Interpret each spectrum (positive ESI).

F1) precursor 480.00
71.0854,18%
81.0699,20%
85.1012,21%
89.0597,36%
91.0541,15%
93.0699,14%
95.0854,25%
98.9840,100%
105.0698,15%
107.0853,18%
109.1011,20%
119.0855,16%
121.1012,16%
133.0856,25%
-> Likely inorganic or metal-containing ion. This scan alone may not settle the call. Retention 25.2 min.

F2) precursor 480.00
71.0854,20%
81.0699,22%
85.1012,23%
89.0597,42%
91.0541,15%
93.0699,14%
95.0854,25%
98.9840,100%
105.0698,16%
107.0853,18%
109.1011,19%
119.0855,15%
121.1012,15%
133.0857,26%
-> Likely inorganic or metal-containing ion. This scan alone may not settle the call. Retention 25.2 min.

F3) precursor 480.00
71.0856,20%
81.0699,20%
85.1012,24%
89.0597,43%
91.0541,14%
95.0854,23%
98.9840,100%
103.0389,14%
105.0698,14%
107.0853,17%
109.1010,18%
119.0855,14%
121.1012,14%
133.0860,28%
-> Likely inorganic or metal-containing ion. This scan alone may not settle the call. Retention 25.3 min.

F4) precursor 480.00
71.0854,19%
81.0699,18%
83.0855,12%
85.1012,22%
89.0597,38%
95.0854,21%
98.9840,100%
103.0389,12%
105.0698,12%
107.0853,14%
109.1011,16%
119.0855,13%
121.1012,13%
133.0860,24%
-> Likely inorganic or metal-containing ion. This scan alone may not settle the call. Retention 25.3 min.

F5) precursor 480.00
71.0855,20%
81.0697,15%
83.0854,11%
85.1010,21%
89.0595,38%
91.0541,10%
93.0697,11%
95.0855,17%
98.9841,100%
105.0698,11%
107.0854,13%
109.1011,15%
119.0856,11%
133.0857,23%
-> Likely inorganic or metal-containing ion. This scan alone may not settle the call. Retention 25.3 min.

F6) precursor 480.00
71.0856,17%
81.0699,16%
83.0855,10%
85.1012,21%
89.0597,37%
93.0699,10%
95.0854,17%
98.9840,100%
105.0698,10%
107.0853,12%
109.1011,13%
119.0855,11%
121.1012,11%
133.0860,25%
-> Likely inorganic or metal-containing ion. This scan alone may not settle the call. Retention 25.3 min.

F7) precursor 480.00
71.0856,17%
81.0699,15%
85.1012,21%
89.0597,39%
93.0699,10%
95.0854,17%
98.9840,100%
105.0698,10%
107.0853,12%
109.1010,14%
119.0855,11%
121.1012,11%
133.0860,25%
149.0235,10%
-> Likely inorganic or metal-containing ion. This scan alone may not settle the call. Retention 25.3 min.

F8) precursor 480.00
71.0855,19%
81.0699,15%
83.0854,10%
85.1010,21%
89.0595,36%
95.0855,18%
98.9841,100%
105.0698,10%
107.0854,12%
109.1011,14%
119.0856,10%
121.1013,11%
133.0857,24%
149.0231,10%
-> Likely inorganic or metal-containing ion. This scan alone may not settle the call. Retention 25.3 min.

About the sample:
Study organism: Water
Study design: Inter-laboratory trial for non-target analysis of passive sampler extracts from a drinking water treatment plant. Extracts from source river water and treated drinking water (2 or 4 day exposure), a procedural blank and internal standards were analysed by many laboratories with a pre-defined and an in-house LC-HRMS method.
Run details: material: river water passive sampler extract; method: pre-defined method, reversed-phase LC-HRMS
